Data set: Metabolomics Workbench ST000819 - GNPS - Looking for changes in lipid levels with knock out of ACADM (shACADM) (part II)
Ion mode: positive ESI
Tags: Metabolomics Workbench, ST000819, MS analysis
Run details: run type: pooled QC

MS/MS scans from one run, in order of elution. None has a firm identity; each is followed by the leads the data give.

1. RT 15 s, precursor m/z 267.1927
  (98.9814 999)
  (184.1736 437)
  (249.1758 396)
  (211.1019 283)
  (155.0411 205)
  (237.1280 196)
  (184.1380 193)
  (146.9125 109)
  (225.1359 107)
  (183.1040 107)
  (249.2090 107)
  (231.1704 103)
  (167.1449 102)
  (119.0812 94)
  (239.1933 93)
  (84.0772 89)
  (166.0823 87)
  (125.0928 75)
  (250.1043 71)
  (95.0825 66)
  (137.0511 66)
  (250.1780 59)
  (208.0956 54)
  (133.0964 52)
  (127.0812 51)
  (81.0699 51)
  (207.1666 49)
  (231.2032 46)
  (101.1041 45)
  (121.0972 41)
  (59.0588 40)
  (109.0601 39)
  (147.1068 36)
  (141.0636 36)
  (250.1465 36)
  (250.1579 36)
By mass alone: 119.0812 C4H11N2O2+.

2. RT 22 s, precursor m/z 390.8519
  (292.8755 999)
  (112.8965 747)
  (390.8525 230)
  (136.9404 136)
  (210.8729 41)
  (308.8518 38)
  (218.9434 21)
Reads as inorganic or metal-containing ion. Estimated probability 0.80.

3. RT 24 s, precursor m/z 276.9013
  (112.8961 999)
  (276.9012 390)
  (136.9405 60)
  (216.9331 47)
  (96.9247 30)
Likely salt cluster ion: C4H6O4ClNa2K2+. Estimated probability 0.95.

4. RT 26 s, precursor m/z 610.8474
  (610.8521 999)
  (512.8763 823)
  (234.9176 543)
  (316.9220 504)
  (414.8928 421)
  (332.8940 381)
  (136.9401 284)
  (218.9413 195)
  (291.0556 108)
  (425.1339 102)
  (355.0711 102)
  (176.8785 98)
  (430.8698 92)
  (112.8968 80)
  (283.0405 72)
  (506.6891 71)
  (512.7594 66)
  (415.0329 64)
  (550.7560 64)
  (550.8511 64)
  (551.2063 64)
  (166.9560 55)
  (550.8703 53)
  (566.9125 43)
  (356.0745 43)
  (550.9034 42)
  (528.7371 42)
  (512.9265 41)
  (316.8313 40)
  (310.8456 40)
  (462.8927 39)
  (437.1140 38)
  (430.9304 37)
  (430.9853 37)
Reads as inorganic or metal-containing ion. Estimated probability 0.80.

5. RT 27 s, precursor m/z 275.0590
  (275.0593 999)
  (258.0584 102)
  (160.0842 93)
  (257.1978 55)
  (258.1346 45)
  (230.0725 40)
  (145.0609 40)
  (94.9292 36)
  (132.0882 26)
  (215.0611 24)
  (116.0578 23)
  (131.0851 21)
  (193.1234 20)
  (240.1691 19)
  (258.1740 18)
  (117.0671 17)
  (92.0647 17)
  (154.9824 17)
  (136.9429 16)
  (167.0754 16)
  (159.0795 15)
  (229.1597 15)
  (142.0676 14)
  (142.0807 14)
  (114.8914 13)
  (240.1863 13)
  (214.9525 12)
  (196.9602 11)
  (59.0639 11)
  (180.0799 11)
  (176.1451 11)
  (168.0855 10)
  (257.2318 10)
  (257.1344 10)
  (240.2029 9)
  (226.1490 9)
By mass alone: 131.0851 C10H11+.

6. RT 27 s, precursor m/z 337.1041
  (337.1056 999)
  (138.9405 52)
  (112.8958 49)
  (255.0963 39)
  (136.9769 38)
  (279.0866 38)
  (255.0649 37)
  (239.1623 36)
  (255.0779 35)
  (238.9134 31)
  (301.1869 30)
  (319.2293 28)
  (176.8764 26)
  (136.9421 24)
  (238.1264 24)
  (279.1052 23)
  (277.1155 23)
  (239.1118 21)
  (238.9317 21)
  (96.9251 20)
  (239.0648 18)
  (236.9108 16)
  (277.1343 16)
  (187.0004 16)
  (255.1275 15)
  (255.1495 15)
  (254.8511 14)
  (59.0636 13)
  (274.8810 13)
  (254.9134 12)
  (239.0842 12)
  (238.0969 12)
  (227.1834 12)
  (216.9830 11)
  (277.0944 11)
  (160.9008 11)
Ion formula probably C18H18NaO5+. This ion alone may not settle the call.

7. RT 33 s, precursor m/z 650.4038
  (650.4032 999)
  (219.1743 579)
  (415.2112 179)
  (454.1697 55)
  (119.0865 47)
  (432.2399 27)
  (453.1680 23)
By mass alone: 119.0865 C9H11+. Tentative formulas, best first: C39H56NO7+ (score 0.18, explains 81%).

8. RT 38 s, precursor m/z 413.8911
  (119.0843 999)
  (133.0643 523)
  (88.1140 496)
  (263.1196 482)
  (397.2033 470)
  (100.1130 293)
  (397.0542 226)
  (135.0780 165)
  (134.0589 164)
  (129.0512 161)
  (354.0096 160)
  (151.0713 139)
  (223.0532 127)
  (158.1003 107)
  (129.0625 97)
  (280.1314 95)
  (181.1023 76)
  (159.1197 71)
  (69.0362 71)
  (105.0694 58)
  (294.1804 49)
By mass alone: 105.0694 C8H9+, 100.1130 C6H14N+.

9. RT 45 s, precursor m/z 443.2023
  (443.2065 999) C23H32NaO7+ (precursor)
  (119.0856 574) C9H11+
  (147.1153 138)
  (383.1806 111)
  (390.3057 84)
  (59.0647 75)
  (360.9551 72)
  (117.0701 61) C9H9+
  (426.3451 59)
  (135.0805 47) C9H11O+
  (365.1713 45) C21H26NaO4+
  (133.0626 42) C7H10NaO+
  (323.1881 38)
  (132.1338 33)
  (407.2818 29)
  (407.3530 29)
  (74.0958 28)
  (91.0535 18)
  (133.0715 16)
  (85.0294 13)
Ion formula probably C23H32NaO7+. Estimated probability 0.56.

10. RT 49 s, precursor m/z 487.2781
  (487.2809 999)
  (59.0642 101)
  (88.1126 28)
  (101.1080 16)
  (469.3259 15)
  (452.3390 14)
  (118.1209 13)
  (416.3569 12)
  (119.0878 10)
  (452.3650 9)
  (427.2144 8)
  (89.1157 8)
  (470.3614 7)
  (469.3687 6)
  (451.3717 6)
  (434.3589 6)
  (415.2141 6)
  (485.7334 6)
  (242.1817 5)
By mass alone: 101.1080 C5H13N2+, 88.1126 C5H14N+.

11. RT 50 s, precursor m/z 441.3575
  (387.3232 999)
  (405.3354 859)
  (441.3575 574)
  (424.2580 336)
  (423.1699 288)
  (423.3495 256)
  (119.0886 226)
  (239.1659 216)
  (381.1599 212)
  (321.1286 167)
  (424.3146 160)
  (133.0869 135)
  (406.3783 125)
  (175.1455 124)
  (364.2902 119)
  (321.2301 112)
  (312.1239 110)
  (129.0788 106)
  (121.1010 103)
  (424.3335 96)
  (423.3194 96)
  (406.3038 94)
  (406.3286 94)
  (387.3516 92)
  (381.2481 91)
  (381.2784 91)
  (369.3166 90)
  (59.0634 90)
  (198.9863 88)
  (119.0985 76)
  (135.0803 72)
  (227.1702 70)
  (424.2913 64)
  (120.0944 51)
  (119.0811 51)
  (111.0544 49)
Ion formula probably C26H49O5+.

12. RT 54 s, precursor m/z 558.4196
  (558.4199 999) C27H60NO10+ (precursor)
  (541.3952 190) C27H57O10+
  (102.1295 102)
  (415.2541 62) C18H39O10+
  (133.0870 53) C6H13O3+
  (523.3668 37)
  (101.1075 34)
  (89.0622 29)
  (177.1137 28)
  (119.0873 26)
  (541.2414 24)
  (498.2082 23)
  (88.1130 20)
  (144.1051 17)
  (259.2284 15) C15H31O3+
  (162.1256 14)
  (215.1982 13)
  (132.1382 13)
  (437.1902 13)
  (505.3824 11)
  (523.4360 10)
  (85.1016 10) C6H13+
  (540.3881 9)
  (171.1770 9)
  (457.2994 9) C21H45O10+
  (144.1479 9)
  (440.2576 9)
  (265.1672 8)
  (263.1371 8)
  (498.1862 8)
  (221.1414 7)
  (143.1516 7)
  (556.6292 7)
  (541.1316 7)
  (528.1983 7)
  (523.4150 7)
[M+NH4]+ of C27H56O10; best candidate, uncertain: CCCCCCCCCOCCOCCOCCOCCOCCOCCOCCOCCOCCO. Estimated probability 0.52.
Structure candidates for C27H56O10 [M+NH4]+, most likely first: CCCCCCCCCOCCOCCOCCOCCOCCOCCOCCOCCOCCO (0.52); not listed (0.48)

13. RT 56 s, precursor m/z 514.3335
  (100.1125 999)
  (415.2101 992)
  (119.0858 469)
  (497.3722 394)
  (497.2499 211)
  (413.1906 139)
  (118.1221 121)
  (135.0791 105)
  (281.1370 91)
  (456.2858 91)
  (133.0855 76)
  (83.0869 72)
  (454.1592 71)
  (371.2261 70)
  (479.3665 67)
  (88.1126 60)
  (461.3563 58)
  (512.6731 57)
By mass alone: 119.0858 C9H11+, 118.1221 C6H16NO+, 100.1125 C6H14N+, 88.1126 C5H14N+.

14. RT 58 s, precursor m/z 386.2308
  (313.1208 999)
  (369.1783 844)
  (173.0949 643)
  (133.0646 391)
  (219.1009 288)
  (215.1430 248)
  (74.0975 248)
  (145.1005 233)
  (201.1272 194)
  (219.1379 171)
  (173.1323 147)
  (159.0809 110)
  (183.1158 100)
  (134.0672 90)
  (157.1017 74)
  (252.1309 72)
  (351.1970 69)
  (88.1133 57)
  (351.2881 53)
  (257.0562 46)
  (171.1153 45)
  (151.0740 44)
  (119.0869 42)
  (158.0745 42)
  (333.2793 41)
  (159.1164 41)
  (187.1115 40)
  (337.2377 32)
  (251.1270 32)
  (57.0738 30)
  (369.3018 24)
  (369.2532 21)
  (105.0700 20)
By mass alone: 173.1323 C13H17+, 157.1017 C12H13+, 145.1005 C11H13+.

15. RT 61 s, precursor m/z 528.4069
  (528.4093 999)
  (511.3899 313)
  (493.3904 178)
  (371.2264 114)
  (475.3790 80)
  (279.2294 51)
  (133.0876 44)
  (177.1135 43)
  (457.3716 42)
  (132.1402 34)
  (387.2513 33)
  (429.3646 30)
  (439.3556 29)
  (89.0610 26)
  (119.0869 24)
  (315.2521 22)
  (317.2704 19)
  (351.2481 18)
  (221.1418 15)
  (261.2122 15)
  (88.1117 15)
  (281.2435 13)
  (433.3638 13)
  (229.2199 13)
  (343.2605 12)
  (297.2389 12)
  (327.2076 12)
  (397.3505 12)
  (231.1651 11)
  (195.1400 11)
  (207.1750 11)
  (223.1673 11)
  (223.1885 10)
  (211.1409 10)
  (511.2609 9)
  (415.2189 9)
Composition C26H58NO9+; not identified further. A better scan would help confirm this.

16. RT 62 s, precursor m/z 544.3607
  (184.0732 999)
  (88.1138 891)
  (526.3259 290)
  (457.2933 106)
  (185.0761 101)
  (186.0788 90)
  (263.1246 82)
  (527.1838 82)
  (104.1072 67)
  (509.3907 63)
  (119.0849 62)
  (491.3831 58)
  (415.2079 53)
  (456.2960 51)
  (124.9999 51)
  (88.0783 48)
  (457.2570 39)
By mass alone: 119.0849 C9H11+, 104.1072 C5H14NO+.
